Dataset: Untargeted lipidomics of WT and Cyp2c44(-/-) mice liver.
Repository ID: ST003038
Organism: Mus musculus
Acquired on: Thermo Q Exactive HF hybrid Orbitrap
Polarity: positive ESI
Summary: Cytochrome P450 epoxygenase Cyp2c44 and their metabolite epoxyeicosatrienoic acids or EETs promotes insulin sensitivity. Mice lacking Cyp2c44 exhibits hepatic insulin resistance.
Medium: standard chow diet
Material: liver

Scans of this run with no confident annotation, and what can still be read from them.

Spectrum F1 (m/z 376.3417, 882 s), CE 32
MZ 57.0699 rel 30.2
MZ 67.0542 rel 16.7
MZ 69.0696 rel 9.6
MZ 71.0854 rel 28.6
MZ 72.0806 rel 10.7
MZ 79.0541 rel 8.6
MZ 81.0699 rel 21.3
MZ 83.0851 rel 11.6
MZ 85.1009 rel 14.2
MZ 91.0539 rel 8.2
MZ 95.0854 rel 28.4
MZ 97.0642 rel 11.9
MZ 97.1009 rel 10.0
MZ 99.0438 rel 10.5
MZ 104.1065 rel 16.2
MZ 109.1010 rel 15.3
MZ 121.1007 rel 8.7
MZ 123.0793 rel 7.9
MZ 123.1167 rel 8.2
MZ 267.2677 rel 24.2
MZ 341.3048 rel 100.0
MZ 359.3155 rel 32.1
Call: Likely the lipid MG 18:0 (C21H42O4, [M+NH4]+). The spectrum may be mixed.
Fragment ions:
- 57.0699 C4H9+
- 67.0542 C5H7+
- 69.0696 C5H9+
- 71.0854 C5H11+
- 79.0541 C6H7+
- 81.0699 C6H9+
- 83.0851 C6H11+
- 85.1009 C6H13+
- 91.0539 C7H7+
- 95.0854 C7H11+
- 97.0642 C6H9O+
- 97.1009 C7H13+
- 99.0438 C5H7O2+
- 109.1010 C8H13+
- 267.2677 C18H35O+ (C3H11NO3 lost)
- 341.3048 C21H41O3+ (H2O + NH3 lost)
- 359.3155 C21H43O4+ (NH3 lost)

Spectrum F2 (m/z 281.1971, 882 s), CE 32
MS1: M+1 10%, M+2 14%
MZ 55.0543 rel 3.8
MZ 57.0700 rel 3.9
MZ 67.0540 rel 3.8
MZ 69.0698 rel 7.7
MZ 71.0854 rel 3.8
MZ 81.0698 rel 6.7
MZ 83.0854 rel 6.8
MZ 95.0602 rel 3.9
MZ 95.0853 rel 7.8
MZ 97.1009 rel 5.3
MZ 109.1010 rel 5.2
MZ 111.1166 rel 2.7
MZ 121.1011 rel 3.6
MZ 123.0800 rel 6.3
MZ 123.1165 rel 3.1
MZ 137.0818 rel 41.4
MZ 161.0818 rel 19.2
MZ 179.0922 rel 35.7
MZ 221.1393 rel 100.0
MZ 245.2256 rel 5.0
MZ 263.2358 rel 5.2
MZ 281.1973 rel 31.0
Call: Fragments with one fitting formula: 109.1010 C8H13+, 97.1009 C7H13+, 95.0853 C7H11+, 83.0854 C6H11+, 81.0698 C6H9+, 69.0698 C5H9+. Candidate ion formulas, none certain: C14H25N4O2+, score 0.27. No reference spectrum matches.

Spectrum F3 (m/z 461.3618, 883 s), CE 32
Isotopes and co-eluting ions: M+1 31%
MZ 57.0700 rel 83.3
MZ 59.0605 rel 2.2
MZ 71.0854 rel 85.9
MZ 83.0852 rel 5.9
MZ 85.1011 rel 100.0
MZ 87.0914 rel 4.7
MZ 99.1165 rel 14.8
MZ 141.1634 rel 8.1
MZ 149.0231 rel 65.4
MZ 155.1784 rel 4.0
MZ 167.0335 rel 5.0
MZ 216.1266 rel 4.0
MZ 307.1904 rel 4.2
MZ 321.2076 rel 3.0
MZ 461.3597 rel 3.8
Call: Tentatively CC(C)CCCCCCCCOC(=O)c1ccccc1C(=O)OCCCCCCCC(C)C or a related isomer (C29H48O4, [M+H]+). Likely class: Benzene and substituted derivatives.
Structure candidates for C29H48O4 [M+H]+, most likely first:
- CC(C)CCCCCCCCOC(=O)c1ccccc1C(=O)OCCCCCCCC(C)C 8%
- 1-O-decyl 2-O-undecyl benzene-1,2-dicarboxylate, CCCCCCCCCCCOC(=O)c1ccccc1C(=O)OCCCCCCCCCC 8%
- CC(C)CCCCCCCCCCOC(=O)c1ccccc1C(=O)OCCCCCC(C)C 5%
- 1-O-decyl 2-O-(9-methyldecyl) benzene-1,2-dicarboxylate, CCCCCCCCCCOC(=O)c1ccccc1C(=O)OCCCCCCCCC(C)C 4%
- 2-O-(8-methylnonyl) 1-O-undecyl benzene-1,2-dicarboxylate, CCCCCCCCCCCOC(=O)c1ccccc1C(=O)OCCCCCCCC(C)C 3%
- none of these 72%
Fragment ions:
- 57.0700 C4H9+
- 71.0854 C5H11+
- 83.0852 C6H11+
- 85.1011 C6H13+
- 99.1165 C7H15+
- 141.1634 C10H21+
- 149.0231 C8H5O3+
- 155.1784 C11H23+
- 167.0335 C8H7O4+
- 307.1904 C18H27O4+ (C11H22 lost)
- 461.3597 C29H49O4+ (precursor)

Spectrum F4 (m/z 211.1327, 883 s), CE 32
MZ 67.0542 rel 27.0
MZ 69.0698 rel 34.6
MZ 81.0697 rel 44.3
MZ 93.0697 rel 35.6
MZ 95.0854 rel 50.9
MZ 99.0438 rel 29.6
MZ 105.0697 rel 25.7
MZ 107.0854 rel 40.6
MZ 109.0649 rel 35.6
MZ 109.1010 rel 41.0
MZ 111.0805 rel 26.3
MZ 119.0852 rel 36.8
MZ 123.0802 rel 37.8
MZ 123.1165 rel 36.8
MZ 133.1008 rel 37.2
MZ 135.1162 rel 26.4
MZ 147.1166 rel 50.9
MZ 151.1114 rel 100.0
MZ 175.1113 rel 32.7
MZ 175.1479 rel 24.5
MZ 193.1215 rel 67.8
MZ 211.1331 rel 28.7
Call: Likely formula C12H18O3 ([M+H]+, ion C12H19O3+). The spectrum may be mixed.
Fragment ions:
- 67.0542 C5H7+ (C7H12O3 lost)
- 69.0698 C5H9+ (C7H10O3 lost)
- 81.0697 C6H9+ (C6H10O3 lost)
- 93.0697 C7H9+ (C5H10O3 lost)
- 95.0854 C7H11+ (C5H8O3 lost)
- 99.0438 C5H7O2+ (C7H12O lost)
- 105.0697 C8H9+ (C4H10O3 lost)
- 107.0854 C8H11+ (C4H8O3 lost)
- 109.0649 C7H9O+ (C5H10O2 lost)
- 109.1010 C8H13+ (C4H6O3 lost)
- 111.0805 C7H11O+ (C5H8O2 lost)
- 119.0852 C9H11+ (C3H8O3 lost)
- 133.1008 C10H13+ (C2H6O3 lost)
- 135.1162 C10H15+ (C2H4O3 lost)
- 147.1166 C11H15+ (CH2O2 + H2O lost)
- 151.1114 C10H15O+ (C2H4O2 lost)
- 175.1113 C12H15O+ (2 H2O lost)
- 193.1215 C12H17O2+ (H2O lost)
- 211.1331 C12H19O3+ (precursor)

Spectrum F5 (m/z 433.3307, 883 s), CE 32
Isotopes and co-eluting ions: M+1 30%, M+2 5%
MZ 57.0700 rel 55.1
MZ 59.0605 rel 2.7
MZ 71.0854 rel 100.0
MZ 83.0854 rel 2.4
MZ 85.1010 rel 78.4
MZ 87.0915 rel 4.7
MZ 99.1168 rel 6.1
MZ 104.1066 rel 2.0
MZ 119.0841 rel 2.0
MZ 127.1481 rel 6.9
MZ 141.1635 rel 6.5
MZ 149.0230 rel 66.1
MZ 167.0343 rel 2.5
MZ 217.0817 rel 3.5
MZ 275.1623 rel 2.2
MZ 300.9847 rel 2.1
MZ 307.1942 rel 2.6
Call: Likely formula C27H44O4 ([M+H]+, ion C27H45O4+). Likely class: Benzene and substituted derivatives.
Structure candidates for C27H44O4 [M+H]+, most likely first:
- CC(C)CCCCCCCOC(=O)c1ccccc1C(=O)OCCCCCCC(C)C 14%
- 2-O-decyl 1-O-nonyl benzene-1,2-dicarboxylate, CCCCCCCCCCOC(=O)c1ccccc1C(=O)OCCCCCCCCC 9%
- none of these 77%
Fragment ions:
- 57.0700 C4H9+
- 71.0854 C5H11+
- 85.1010 C6H13+
- 99.1168 C7H15+
- 127.1481 C9H19+
- 141.1635 C10H21+
- 149.0230 C8H5O3+

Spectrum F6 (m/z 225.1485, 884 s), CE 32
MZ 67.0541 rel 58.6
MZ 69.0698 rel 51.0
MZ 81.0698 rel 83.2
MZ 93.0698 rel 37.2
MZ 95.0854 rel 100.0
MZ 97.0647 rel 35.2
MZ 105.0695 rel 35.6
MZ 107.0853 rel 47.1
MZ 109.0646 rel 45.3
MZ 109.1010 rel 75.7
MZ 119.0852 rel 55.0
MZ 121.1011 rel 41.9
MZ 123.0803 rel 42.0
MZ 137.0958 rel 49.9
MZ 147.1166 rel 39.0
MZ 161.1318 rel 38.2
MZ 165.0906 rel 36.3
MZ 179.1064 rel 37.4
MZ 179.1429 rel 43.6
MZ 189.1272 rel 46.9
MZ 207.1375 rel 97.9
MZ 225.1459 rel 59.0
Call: Mass differences fit H2O to 207.1375, 2 H2O to 189.1272, CH2O2 to 179.1429, CH2O2 + H2O to 161.1318. Candidate ion formulas, none certain: C13H21O3+, score 0.97. Under C13H21O3+: fragment formulas: 207.1375 C13H19O2+, 189.1272 C13H17O+, 179.1429 C12H19O+, 179.1064 C11H15O2+, 165.0906 C10H13O2+, 161.1318 C12H17+, 147.1166 C11H15+, 137.0958 C9H13O+, 119.0852 C9H11+, 109.1010 C8H13+, 109.0646 C7H9O+, 107.0853 C8H11+, 105.0695 C8H9+, 97.0647 C6H9O+, 95.0854 C7H11+, 93.0698 C7H9+, 81.0698 C6H9+, 69.0698 C5H9+, 67.0541 C5H7+. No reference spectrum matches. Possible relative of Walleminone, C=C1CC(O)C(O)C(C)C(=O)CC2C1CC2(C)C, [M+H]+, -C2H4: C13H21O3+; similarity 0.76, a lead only. The spectrum may be mixed.

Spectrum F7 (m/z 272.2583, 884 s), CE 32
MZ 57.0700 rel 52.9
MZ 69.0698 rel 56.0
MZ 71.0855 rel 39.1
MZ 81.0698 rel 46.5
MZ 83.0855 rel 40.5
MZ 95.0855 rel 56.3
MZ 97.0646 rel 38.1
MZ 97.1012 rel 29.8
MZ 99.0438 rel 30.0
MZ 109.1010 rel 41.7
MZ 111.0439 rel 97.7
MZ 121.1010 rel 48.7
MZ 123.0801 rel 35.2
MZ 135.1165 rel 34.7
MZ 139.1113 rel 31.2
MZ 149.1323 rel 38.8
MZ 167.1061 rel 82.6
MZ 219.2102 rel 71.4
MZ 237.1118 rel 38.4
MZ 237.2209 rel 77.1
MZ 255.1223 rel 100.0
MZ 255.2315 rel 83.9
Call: Likely formula C16H30O2 ([M+NH4]+, ion C16H34NO2+). The spectrum may be mixed.
Fragment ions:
- 57.0700 C4H9+
- 69.0698 C5H9+
- 71.0855 C5H11+
- 81.0698 C6H9+ (C10H25NO2 lost)
- 83.0855 C6H11+ (C10H23NO2 lost)
- 95.0855 C7H11+ (C9H23NO2 lost)
- 97.0646 C6H9O+ (C10H25NO lost)
- 97.1012 C7H13+ (C9H21NO2 lost)
- 99.0438 C5H7O2+ (C11H27N lost)
- 109.1010 C8H13+ (C8H21NO2 lost)
- 135.1165 C10H15+ (C6H19NO2 lost)
- 139.1113 C9H15O+ (C7H19NO lost)
- 149.1323 C11H17+ (C5H17NO2 lost)
- 219.2102 C16H27+ (2 H2O + NH3 lost)
- 237.2209 C16H29O+ (H2O + NH3 lost)
- 255.2315 C16H31O2+ (NH3 lost)

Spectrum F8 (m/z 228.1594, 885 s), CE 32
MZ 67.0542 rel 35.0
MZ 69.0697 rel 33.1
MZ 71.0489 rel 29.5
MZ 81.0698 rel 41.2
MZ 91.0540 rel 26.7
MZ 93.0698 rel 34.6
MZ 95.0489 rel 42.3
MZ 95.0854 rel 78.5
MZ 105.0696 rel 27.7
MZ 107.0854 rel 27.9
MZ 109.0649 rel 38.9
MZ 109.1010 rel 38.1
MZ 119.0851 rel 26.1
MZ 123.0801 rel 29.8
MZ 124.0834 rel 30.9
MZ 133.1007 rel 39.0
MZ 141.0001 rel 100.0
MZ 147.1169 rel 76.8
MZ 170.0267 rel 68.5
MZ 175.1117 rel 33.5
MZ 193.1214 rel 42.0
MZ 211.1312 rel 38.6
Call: The ion is C12H22NO3+. The spectrum may be mixed.
Fragment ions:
- 67.0542 C5H7+ (C7H15NO3 lost)
- 69.0697 C5H9+ (C7H13NO3 lost)
- 71.0489 C4H7O+ (C8H15NO2 lost)
- 81.0698 C6H9+ (C6H13NO3 lost)
- 91.0540 C7H7+ (C5H15NO3 lost)
- 93.0698 C7H9+ (C5H13NO3 lost)
- 95.0489 C6H7O+ (C6H15NO2 lost)
- 95.0854 C7H11+ (C5H11NO3 lost)
- 105.0696 C8H9+ (C4H13NO3 lost)
- 107.0854 C8H11+ (C4H11NO3 lost)
- 109.0649 C7H9O+ (C5H13NO2 lost)
- 109.1010 C8H13+ (C4H9NO3 lost)
- 119.0851 C9H11+ (C3H11NO3 lost)
- 133.1007 C10H13+ (C2H9NO3 lost)
- 147.1169 C11H15+ (CH7NO3 lost)
- 175.1117 C12H15O+ (2 H2O + NH3 lost)
- 193.1214 C12H17O2+ (H2O + NH3 lost)
- 211.1312 C12H19O3+ (NH3 lost)

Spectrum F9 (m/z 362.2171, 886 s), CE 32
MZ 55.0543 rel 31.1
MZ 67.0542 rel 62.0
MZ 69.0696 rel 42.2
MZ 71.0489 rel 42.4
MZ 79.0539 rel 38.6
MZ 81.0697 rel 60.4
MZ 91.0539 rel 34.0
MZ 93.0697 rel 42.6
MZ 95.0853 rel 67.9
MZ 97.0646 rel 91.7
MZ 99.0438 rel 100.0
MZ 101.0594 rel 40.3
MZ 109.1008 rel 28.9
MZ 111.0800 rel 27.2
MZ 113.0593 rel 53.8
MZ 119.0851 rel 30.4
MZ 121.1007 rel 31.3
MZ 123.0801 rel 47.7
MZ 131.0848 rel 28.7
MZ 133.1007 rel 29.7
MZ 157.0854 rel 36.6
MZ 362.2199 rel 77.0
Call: Candidate ion formulas, none certain: C17H32NO7+, score 0.90. Under C17H32NO7+: fragments: 157.0854 C8H13O3+, 133.1007 C10H13+, 131.0848 C10H11+, 119.0851 C9H11+, 113.0593 C6H9O2+, 111.0800 C7H11O+, 109.1008 C8H13+, 101.0594 C5H9O2+, 99.0438 C5H7O2+, 97.0646 C6H9O+, 95.0853 C7H11+, 93.0697 C7H9+, 91.0539 C7H7+, 81.0697 C6H9+, 79.0539 C6H7+, 71.0489 C4H7O+, 69.0696 C5H9+, 67.0542 C5H7+, 55.0543 C4H7+. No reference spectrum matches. The spectrum may be mixed.

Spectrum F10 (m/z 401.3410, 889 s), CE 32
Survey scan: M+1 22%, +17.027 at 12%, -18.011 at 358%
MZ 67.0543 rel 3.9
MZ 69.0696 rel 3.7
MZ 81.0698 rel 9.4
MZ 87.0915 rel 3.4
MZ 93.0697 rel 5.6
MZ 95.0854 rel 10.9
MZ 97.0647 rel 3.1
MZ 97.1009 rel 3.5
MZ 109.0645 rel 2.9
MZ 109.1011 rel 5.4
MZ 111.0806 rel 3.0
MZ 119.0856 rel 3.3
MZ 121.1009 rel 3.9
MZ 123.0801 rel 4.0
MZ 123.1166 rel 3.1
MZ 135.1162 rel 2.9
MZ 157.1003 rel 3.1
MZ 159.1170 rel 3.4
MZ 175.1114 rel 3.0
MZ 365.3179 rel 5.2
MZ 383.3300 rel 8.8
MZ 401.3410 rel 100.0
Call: Likely 7-Oxocholesterol, CC(C)CCCC(C)C1CCC2C3C(=O)C=C4CC(O)CCC4(C)C3CCC12C or a close isomer (C27H44O2, [M+H]+). Likely class: Steroids and steroid derivatives.
Structure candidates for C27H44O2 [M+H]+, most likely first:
- 7-Oxocholesterol, CC(C)CCCC(C)C1CCC2C3C(=O)C=C4CC(O)CCC4(C)C3CCC12C 22%
- CC(C)CCCC(C)C1CCC2C3C(=O)C4OC45CCCCC5(C)C3CCC12C 6%
- 7-Dehydrocholesterol 5,6-oxide, CC(C)CCCC(C)C1CCC2C3=CC4OC45CC(O)CCC5(C)C3CCC21C 4%
- none of these 68%
Fragment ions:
- 67.0543 C5H7+
- 69.0696 C5H9+
- 81.0698 C6H9+
- 93.0697 C7H9+
- 95.0854 C7H11+
- 97.0647 C6H9O+
- 97.1009 C7H13+
- 109.0645 C7H9O+
- 109.1011 C8H13+
- 111.0806 C7H11O+
- 119.0856 C9H11+
- 135.1162 C10H15+
- 157.1003 C12H13+
- 159.1170 C12H15+
- 175.1114 C12H15O+
- 365.3179 C27H41+ (2 H2O lost)
- 383.3300 C27H43O+ (H2O lost)
- 401.3410 C27H45O2+ (precursor)

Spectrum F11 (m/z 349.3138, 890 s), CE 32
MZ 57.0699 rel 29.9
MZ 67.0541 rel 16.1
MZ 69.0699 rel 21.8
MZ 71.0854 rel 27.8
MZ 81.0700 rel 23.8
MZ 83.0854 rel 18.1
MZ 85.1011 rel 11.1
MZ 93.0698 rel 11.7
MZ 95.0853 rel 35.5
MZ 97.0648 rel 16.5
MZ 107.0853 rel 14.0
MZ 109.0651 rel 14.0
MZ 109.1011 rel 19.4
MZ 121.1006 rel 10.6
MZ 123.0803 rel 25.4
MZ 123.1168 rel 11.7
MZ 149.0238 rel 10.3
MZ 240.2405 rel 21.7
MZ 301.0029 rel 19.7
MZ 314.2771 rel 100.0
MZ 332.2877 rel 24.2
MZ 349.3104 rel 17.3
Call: Mass differences fit H2O + NH3 to 314.2771. Fragments with one fitting formula: 109.1011 C8H13+, 109.0651 C7H9O+, 107.0853 C8H11+, 95.0853 C7H11+, 93.0698 C7H9+, 85.1011 C6H13+, 83.0854 C6H11+, 81.0700 C6H9+, 71.0854 C5H11+, 69.0699 C5H9+, 67.0541 C5H7+, 57.0699 C4H9+. Formula: undetermined. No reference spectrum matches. The spectrum may be mixed.

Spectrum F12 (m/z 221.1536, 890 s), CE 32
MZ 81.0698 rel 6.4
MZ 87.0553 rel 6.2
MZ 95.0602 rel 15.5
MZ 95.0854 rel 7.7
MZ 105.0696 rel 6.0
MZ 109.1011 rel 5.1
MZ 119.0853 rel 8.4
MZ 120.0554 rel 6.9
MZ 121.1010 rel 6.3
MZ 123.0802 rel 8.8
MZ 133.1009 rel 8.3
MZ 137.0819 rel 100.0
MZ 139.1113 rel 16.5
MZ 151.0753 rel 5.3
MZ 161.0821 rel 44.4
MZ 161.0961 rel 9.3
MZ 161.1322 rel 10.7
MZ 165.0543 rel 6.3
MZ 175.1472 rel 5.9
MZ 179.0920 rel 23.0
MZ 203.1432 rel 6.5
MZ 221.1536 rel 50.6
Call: The ion is C14H21O2+. Another ion of the same compound would help confirm this. Much of the strong signal is not assigned to this ion. The spectrum may be mixed.

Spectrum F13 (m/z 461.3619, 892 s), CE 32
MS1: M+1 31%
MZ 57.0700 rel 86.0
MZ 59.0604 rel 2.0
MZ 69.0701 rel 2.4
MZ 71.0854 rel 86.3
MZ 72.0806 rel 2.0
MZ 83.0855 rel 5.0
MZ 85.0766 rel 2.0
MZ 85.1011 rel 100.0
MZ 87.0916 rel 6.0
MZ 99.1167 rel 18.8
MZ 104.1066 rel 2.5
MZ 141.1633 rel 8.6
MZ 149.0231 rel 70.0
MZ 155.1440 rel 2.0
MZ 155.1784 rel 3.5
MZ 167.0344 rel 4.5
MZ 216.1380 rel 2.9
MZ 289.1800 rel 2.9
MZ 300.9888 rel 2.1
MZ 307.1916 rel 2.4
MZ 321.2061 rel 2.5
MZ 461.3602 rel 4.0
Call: Tentatively CC(C)CCCCCCCCOC(=O)c1ccccc1C(=O)OCCCCCCCC(C)C or a related isomer (C29H48O4, [M+H]+). Likely class: Benzene and substituted derivatives.
Structure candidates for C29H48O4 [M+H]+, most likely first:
- CC(C)CCCCCCCCOC(=O)c1ccccc1C(=O)OCCCCCCCC(C)C 8%
- 1-O-decyl 2-O-undecyl benzene-1,2-dicarboxylate, CCCCCCCCCCCOC(=O)c1ccccc1C(=O)OCCCCCCCCCC 8%
- CC(C)CCCCCCCCCCOC(=O)c1ccccc1C(=O)OCCCCCC(C)C 5%
- 1-O-decyl 2-O-(9-methyldecyl) benzene-1,2-dicarboxylate, CCCCCCCCCCOC(=O)c1ccccc1C(=O)OCCCCCCCCC(C)C 4%
- 2-O-(8-methylnonyl) 1-O-undecyl benzene-1,2-dicarboxylate, CCCCCCCCCCCOC(=O)c1ccccc1C(=O)OCCCCCCCC(C)C 3%
- none of these 72%
Fragment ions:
- 57.0700 C4H9+
- 71.0854 C5H11+
- 83.0855 C6H11+
- 85.1011 C6H13+
- 99.1167 C7H15+
- 141.1633 C10H21+
- 149.0231 C8H5O3+
- 167.0344 C8H7O4+
- 461.3602 C29H49O4+ (precursor)

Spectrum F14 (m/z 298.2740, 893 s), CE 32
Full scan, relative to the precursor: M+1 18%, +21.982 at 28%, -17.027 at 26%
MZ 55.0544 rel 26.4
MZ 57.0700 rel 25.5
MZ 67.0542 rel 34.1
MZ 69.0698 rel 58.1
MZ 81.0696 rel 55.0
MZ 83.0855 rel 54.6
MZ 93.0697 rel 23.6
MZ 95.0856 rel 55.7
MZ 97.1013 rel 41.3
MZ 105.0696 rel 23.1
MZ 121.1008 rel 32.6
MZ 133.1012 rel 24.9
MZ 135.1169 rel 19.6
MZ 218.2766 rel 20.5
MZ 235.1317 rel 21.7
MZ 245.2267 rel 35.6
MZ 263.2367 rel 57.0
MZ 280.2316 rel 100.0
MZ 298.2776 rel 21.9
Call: The ion is C18H36NO2+.
Structure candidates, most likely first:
- 6-[(Z)-tridec-4-enyl]oxan-2-one, CCCCCCCCC=CCCCC1CCCC(=O)O1 as [M+NH4]+ 8%
- 3-methylidene-5-tridecyloxolan-2-one, C=C1CC(CCCCCCCCCCCCC)OC1=O as [M+NH4]+ 6%
- 7-[(2S)-2-octylcyclopropylidene]heptanoic acid, CCCCCCCCC1CC1=CCCCCCC(=O)O as [M+NH4]+ 5%
- 7-[(1R,5S)-2-amino-5-hexylcyclopentyl]heptanoic acid, CCCCCCC1CCC(N)C1CCCCCCC(=O)O as [M+H]+ 4%
- CCCCCCCCCC=CCCCC1CCC(=O)O1 as [M+NH4]+ (in silico) 3%
- none of these 74%
Fragment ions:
- 55.0544 C4H7+
- 57.0700 C4H9+
- 67.0542 C5H7+
- 69.0698 C5H9+
- 81.0696 C6H9+
- 83.0855 C6H11+
- 93.0697 C7H9+
- 95.0856 C7H11+
- 97.1013 C7H13+
- 105.0696 C8H9+ (C10H27NO2 lost)
- 133.1012 C10H13+ (C8H23NO2 lost)
- 135.1169 C10H15+ (C8H21NO2 lost)
- 245.2267 C18H29+ (2 H2O + NH3 lost)
- 263.2367 C18H31O+ (H2O + NH3 lost)

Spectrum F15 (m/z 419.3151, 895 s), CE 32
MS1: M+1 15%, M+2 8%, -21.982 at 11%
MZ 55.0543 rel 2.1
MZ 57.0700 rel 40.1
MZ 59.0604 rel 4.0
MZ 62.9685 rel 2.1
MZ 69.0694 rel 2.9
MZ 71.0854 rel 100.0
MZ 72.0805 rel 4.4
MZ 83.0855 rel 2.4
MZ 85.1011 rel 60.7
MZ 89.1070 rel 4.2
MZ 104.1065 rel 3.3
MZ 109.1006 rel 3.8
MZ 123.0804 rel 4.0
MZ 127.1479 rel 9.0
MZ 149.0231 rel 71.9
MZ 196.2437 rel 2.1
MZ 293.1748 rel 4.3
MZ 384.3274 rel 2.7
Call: Likely formula C26H42O4 ([M+H]+, ion C26H43O4+). Likely class: Benzene and substituted derivatives.
Structure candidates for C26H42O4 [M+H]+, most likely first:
- Diisononyl phthalate, CC(C)CCCCCCOC(=O)c1ccccc1C(=O)OCCCCCCC(C)C 30%
- Bis(3,5,5-trimethylhexyl) phthalate, CC(CCOC(=O)c1ccccc1C(=O)OCCC(C)CC(C)(C)C)CC(C)(C)C 5%
- bis(2,4-dimethylheptyl) benzene-1,2-dicarboxylate, CCCC(C)CC(C)COC(=O)c1ccccc1C(=O)OCC(C)CC(C)CCC 3%
- none of these 62%
Fragment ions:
- 57.0700 C4H9+
- 71.0854 C5H11+
- 85.1011 C6H13+
- 127.1479 C9H19+
- 149.0231 C8H5O3+
- 293.1748 C17H25O4+ (C9H18 lost)

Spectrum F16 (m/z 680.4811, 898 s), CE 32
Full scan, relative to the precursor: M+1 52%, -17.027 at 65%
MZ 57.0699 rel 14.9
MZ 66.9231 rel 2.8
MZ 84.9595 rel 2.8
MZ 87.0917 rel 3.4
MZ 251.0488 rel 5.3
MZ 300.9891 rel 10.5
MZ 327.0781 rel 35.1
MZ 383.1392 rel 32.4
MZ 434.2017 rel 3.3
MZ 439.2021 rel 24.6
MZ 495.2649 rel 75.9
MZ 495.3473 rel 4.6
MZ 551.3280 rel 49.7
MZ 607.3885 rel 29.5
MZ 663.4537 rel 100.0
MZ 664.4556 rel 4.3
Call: Likely formula C42H63O4P ([M+NH4]+, ion C42H67NO4P+).
Structure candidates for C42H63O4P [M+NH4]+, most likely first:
- Tris(2,4-di-tert-butylphenyl)phosphate, CC(C)(C)c1ccc(OP(=O)(Oc2ccc(C(C)(C)C)cc2C(C)(C)C)Oc2ccc(C(C)(C)C)cc2C(C)(C)C)c(C(C)(C)C)c1 30%
- none of these 70%
Fragment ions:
- 57.0699 C4H9+
- 383.1392 C22H24O4P+
- 439.2021 C26H32O4P+
- 495.2649 C30H40O4P+ (C12H27N lost)
- 551.3280 C34H48O4P+ (C8H19N lost)
- 607.3885 C38H56O4P+ (C4H11N lost)
- 663.4537 C42H64O4P+ (NH3 lost)

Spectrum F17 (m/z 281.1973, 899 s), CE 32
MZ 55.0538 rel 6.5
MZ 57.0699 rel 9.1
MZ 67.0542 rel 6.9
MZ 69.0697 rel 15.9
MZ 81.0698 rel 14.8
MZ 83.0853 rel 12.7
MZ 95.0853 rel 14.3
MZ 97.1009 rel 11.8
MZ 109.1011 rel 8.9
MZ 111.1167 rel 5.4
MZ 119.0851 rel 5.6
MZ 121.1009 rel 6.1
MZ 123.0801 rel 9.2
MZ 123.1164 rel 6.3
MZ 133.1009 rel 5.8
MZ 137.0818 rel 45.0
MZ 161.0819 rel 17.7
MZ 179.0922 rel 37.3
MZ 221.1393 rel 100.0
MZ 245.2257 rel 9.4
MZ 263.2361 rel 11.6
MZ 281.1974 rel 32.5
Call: Fragments with one fitting formula: 133.1009 C10H13+, 119.0851 C9H11+, 111.1167 C8H15+, 109.1011 C8H13+, 97.1009 C7H13+, 95.0853 C7H11+, 83.0853 C6H11+, 81.0698 C6H9+, 69.0697 C5H9+, 67.0542 C5H7+, 57.0699 C4H9+, 55.0538 C4H7+. Candidate ion formulas, none certain: C14H25N4O2+, score 0.24. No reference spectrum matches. The spectrum may be mixed.
